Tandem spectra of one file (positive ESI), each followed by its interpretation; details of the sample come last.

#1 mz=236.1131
strong (>30%): 159.065 [C7H11O4+ (C2H7NO2 lost)] 219.047
medium (5-30%): 195.036 116.969 141.001 95.050 [C6H7O+] 57.034 [C3H5O+]
weak (<5%): 113.061 160.070 53.040
Best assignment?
Likely triacetin, CC(=O)OCC(COC(C)=O)OC(C)=O or a close isomer (C9H14O6, [M+NH4]+). (p = 0.80). Retention time: 16.1 min.
Possible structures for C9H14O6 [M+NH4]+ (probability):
  triacetin, CC(=O)OCC(COC(C)=O)OC(C)=O: 0.40
  1,1-diacetyloxypropan-2-yl acetate, CC(=O)OC(C)C(OC(C)=O)OC(C)=O: 0.04
  not listed: 0.56

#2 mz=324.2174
strong (>30%): 149.023 [C8H5O3+]
medium (5-30%): 205.086 279.159 [C16H23O4+ (C2H7N lost)]
weak (<5%): 150.027
What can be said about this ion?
Tentatively 2-O-(3-methylbutyl) 1-O-pentyl benzene-1,2-dicarboxylate, CCCCCOC(=O)c1ccccc1C(=O)OCCC(C)C or a related isomer (C18H26O4, [M+NH4]+). (p = 0.51). Retention time: 16.1 min.

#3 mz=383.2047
strong (>30%): 383.204 [precursor]
medium (5-30%): 103.076 [C5H11O2+] 59.061 88.113 81.071 [C6H9+]
weak (<5%): 87.045 [C4H7O2+] 327.142 [C14H24NaO7+ (C4H8 lost)] 102.128 74.097 104.992
What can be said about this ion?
Tentatively Tributyl citrate, CCCCOC(=O)CC(O)(CC(=O)OCCCC)C(=O)OCCCC (C18H32O7, [M+Na]+). (p = 0.70). Retention time: 16.4 min.
Possible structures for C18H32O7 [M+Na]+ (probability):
  Tributyl citrate, CCCCOC(=O)CC(O)(CC(=O)OCCCC)C(=O)OCCCC: 0.70
  not listed: 0.30

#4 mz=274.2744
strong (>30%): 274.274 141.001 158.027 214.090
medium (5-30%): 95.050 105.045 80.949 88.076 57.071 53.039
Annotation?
Composition C16H36NO2+; not identified further. Much of the strong signal is not assigned to this ion. Retention time: 16.1 min.

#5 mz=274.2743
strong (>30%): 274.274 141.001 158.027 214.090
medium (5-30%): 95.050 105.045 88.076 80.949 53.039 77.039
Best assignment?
Composition C16H36NO2+; not identified further. Much of the strong signal is not assigned to this ion. Retention time: 16.5 min.

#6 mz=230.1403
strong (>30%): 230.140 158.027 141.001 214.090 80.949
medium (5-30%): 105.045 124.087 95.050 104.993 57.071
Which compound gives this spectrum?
Tentative composition C12H16N5+. The call may need more than this one scan. Much of the strong signal is not assigned to this ion. Retention time: 16.8 min.

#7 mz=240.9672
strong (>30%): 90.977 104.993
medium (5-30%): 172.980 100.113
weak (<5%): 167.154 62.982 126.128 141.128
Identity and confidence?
Reads as salt cluster ion (C4H5O6Na4+). (p = 0.97). Retention time: 16.6 min.

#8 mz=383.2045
strong (>30%): 383.204 [precursor]
medium (5-30%): 59.061 103.076 [C5H11O2+] 88.113 102.128
weak (<5%): 327.142 [C14H24NaO7+ (C4H8 lost)] 267.121 [C12H20NaO5+] 81.071 [C6H9+] 80.949 95.086 [C7H11+]
Annotation?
Tentative composition C18H32NaO7+. (p = 0.72). Retention time: 16.2 min.

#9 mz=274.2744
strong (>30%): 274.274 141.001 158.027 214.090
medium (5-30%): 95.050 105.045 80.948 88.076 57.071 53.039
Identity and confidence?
Composition C16H36NO2+; not identified further. Much of the strong signal is not assigned to this ion. Retention time: 16.3 min.

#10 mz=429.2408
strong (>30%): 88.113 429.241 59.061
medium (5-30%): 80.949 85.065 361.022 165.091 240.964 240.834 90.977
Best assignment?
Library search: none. Ranked ion formulas (unconfirmed): C21H37N2O5S+ (score 0.13, explains 66%); C24H34ClN4O+ (score 0.09, explains 66%). Fragments with one fitting formula: 88.113 C5H14N+, 59.061 C2H7N2+. Retention time: 16.2 min.

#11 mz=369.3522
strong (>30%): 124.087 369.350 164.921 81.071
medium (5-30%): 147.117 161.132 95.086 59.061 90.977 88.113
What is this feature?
Composition C27H45+; not identified further. This scan alone may not settle the call. Retention time: 17.0 min.

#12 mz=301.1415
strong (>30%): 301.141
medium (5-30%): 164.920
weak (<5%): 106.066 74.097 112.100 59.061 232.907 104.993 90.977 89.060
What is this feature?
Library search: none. No formula scored well. Fragments with one fitting formula: 106.066 C7H8N+, 89.060 C4H9O2+, 74.097 C4H12N+, 59.061 C2H7N2+. Retention time: 17.0 min.

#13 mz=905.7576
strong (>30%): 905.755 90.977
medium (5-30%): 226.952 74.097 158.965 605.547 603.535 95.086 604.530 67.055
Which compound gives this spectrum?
Tentative composition C59H101O6+. Retention time: 16.6 min.

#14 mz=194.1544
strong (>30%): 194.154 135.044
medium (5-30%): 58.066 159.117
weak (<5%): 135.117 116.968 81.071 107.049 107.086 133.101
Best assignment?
Likely formula C12H19NO ([M+H]+, ion C12H20NO+). Retention time: 17.0 min.

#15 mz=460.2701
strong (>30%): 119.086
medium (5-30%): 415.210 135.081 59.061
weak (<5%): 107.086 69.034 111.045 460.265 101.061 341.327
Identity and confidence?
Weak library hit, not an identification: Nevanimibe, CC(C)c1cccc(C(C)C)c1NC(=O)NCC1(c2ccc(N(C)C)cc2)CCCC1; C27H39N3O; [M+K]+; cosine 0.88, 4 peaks. No formula scored well. Fragments with one fitting formula: 119.086 C9H11+, 59.061 C2H7N2+. Retention time: 17.1 min.

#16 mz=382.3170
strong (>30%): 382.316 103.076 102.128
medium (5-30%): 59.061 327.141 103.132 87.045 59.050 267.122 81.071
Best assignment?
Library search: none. Ranked ion formulas (unconfirmed): C20H40N5O2+ (score 0.17, explains 59%). Fragments with one fitting formula: 102.128 C6H16N+, 87.045 C4H7O2+, 81.071 C6H9+, 59.061 C2H7N2+, 59.050 C3H7O+. Retention time: 16.7 min.

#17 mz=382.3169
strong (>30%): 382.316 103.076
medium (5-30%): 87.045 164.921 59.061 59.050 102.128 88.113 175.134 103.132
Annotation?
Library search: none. Ranked ion formulas (unconfirmed): C20H40N5O2+ (score 0.20, explains 56%). Fragments with one fitting formula: 102.128 C6H16N+, 88.113 C5H14N+, 87.045 C4H7O2+, 59.061 C2H7N2+, 59.050 C3H7O+. Retention time: 17.0 min.

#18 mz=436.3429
strong (>30%): 149.024 [C8H5O3+]
medium (5-30%): 71.086 [C5H11+] 167.034 [C8H7O4+] 57.071 [C4H9+] 164.921 74.097 150.027
weak (<5%): 90.978 279.162 [C16H23O4+]
Best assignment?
Likely formula C26H42O4 ([M+NH4]+, ion C26H46NO4+). Likely class: Benzene and substituted derivatives. (p = 0.91). Retention time: 17.1 min.
Possible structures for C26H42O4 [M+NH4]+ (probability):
  Dinonyl phthalate, CCCCCCCCCOC(=O)c1ccccc1C(=O)OCCCCCCCCC: 0.11
  Octyl decyl phthalate, CCCCCCCCCCOC(=O)c1ccccc1C(=O)OCCCCCCCC: 0.05
  1-O-heptyl 2-O-undecyl benzene-1,2-dicarboxylate, CCCCCCCCCCCOC(=O)c1ccccc1C(=O)OCCCCCCC: 0.04
  bis(2-ethylheptyl) benzene-1,2-dicarboxylate, CCCCCC(CC)COC(=O)c1ccccc1C(=O)OCC(CC)CCCCC: 0.03
  not listed: 0.77

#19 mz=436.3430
strong (>30%): 149.024 [C8H5O3+]
medium (5-30%): 71.086 [C5H11+] 167.034 [C8H7O4+] 57.071 [C4H9+] 150.027 279.160 [C16H23O4+]
weak (<5%): 74.097 90.977 113.133
Annotation?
Likely formula C26H42O4 ([M+NH4]+, ion C26H46NO4+). (p = 0.92). Retention time: 16.8 min.
Possible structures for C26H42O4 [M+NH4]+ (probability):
  Dinonyl phthalate, CCCCCCCCCOC(=O)c1ccccc1C(=O)OCCCCCCCCC: 0.11
  Octyl decyl phthalate, CCCCCCCCCCOC(=O)c1ccccc1C(=O)OCCCCCCCC: 0.05
  1-O-heptyl 2-O-undecyl benzene-1,2-dicarboxylate, CCCCCCCCCCCOC(=O)c1ccccc1C(=O)OCCCCCCC: 0.04
  bis(2-ethylheptyl) benzene-1,2-dicarboxylate, CCCCCC(CC)COC(=O)c1ccccc1C(=O)OCC(CC)CCCCC: 0.03
  not listed: 0.77

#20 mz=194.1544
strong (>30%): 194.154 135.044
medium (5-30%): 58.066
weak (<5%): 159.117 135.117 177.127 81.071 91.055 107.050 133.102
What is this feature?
Likely formula C12H19NO ([M+H]+, ion C12H20NO+). Retention time: 16.8 min.

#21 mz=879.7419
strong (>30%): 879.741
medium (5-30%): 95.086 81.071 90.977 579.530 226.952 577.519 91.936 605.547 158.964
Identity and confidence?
Tentative composition C57H99O6+. Retention time: 16.7 min.

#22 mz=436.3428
strong (>30%): 149.023 [C8H5O3+]
medium (5-30%): 167.034 [C8H7O4+] 71.086 [C5H11+] 57.071 [C4H9+]
weak (<5%): 150.027 279.159 74.097 88.113 113.133
What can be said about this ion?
Likely formula C26H42O4 ([M+NH4]+, ion C26H46NO4+). Likely class: Benzene and substituted derivatives. (p = 0.93). Retention time: 16.6 min.
Possible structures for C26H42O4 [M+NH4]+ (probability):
  Dinonyl phthalate, CCCCCCCCCOC(=O)c1ccccc1C(=O)OCCCCCCCCC: 0.11
  Octyl decyl phthalate, CCCCCCCCCCOC(=O)c1ccccc1C(=O)OCCCCCCCC: 0.05
  1-O-heptyl 2-O-undecyl benzene-1,2-dicarboxylate, CCCCCCCCCCCOC(=O)c1ccccc1C(=O)OCCCCCCC: 0.04
  bis(2-ethylheptyl) benzene-1,2-dicarboxylate, CCCCCC(CC)COC(=O)c1ccccc1C(=O)OCC(CC)CCCCC: 0.03
  not listed: 0.77

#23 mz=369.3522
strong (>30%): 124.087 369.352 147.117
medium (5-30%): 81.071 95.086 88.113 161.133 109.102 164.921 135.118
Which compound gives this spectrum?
Composition C27H45+; not identified further. Retention time: 16.8 min.

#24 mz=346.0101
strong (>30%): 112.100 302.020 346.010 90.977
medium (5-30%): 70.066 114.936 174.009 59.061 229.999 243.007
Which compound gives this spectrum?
Reads as iron adduct ion (FeC10H14N2O8+). (p = 0.56). Retention time: 16.9 min.

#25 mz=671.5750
strong (>30%): 671.575 [precursor]
medium (5-30%): 303.231 73.029 [C3H5O2+]
weak (<5%): 90.977 89.061 147.117 [C11H15+] 228.107 119.086 [C9H11+] 472.270 505.457
Annotation?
Tentative composition C45H76NaO2+. Likely class: Steroids and steroid derivatives. (p = 0.50). Retention time: 16.4 min.

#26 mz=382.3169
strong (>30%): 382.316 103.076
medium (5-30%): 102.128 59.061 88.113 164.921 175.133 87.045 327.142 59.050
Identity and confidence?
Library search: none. Ranked ion formulas (unconfirmed): C20H40N5O2+ (score 0.22, explains 58%). Fragments with one fitting formula: 102.128 C6H16N+, 88.113 C5H14N+, 87.045 C4H7O2+, 59.061 C2H7N2+, 59.050 C3H7O+. Retention time: 16.9 min.

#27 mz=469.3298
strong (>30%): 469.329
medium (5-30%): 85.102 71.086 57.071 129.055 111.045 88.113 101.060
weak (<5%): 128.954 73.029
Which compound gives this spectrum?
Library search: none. No formula scored well. Fragments with one fitting formula: 88.113 C5H14N+, 85.102 C6H13+, 73.029 C3H5O2+, 71.086 C5H11+, 57.071 C4H9+. Retention time: 16.6 min.

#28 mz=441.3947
strong (>30%): 59.061 129.055 [C6H9O3+] 71.086 [C5H11+] 57.071 [C4H9+] 111.044 [C6H7O2+] 101.060 [C5H9O2+]
medium (5-30%): 85.102 [C6H13+] 147.065 [C6H11O4+] 88.113 90.977
Identity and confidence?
Likely formula C27H52O4 ([M+H]+, ion C27H53O4+). Likely class: Fatty Acyls. (p = 0.90). Retention time: 16.2 min.
Possible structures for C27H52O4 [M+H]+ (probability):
  CCCCCCCCCCCCCOC(=O)CCCCC(=O)OCCCCCCCC (in silico): 0.14
  not listed: 0.86

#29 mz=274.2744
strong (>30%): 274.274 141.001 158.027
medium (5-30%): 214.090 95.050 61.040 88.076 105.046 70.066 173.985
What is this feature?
Composition C16H36NO2+; not identified further. Much of the strong signal is not assigned to this ion. Retention time: 17.1 min.

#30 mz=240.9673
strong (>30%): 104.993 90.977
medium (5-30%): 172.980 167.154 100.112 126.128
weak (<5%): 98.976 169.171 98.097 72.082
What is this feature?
Reads as salt cluster ion (C4H5O6Na4+). (p = 0.97). Retention time: 17.0 min.

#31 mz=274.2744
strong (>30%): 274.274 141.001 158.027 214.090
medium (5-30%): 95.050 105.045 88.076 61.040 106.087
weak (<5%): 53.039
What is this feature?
Composition C16H36NO2+; not identified further. Much of the strong signal is not assigned to this ion. Retention time: 17.0 min.

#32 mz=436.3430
strong (>30%): 149.023 [C8H5O3+]
medium (5-30%): 71.086 [C5H11+] 167.034 [C8H7O4+] 57.071 [C4H9+] 150.027
weak (<5%): 164.921 279.160 113.133
Annotation?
Likely formula C26H42O4 ([M+NH4]+, ion C26H46NO4+). (p = 0.92). Retention time: 16.9 min.
Possible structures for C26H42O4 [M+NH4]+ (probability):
  Dinonyl phthalate, CCCCCCCCCOC(=O)c1ccccc1C(=O)OCCCCCCCCC: 0.11
  Octyl decyl phthalate, CCCCCCCCCCOC(=O)c1ccccc1C(=O)OCCCCCCCC: 0.05
  1-O-heptyl 2-O-undecyl benzene-1,2-dicarboxylate, CCCCCCCCCCCOC(=O)c1ccccc1C(=O)OCCCCCCC: 0.04
  bis(2-ethylheptyl) benzene-1,2-dicarboxylate, CCCCCC(CC)COC(=O)c1ccccc1C(=O)OCC(CC)CCCCC: 0.03
  not listed: 0.77

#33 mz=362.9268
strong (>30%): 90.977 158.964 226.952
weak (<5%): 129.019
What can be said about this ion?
Reads as inorganic or metal-containing ion. (p = 0.80). Retention time: 16.7 min.

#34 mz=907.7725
strong (>30%): 907.771 [precursor]
medium (5-30%): 81.071 [C6H9+] 95.086 [C7H11+] 83.087 [C6H11+] 67.055 [C5H7+] 606.546 625.516 [C39H70NaO4+]
weak (<5%): 69.071 [C5H9+] 91.937 605.552
Which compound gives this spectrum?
Likely formula C57H104O6 ([M+Na]+, ion C57H104NaO6+). Likely class: Glycerolipids. (p = 0.92). Retention time: 16.0 min.

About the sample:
Organism: Homo sapiens
Sample: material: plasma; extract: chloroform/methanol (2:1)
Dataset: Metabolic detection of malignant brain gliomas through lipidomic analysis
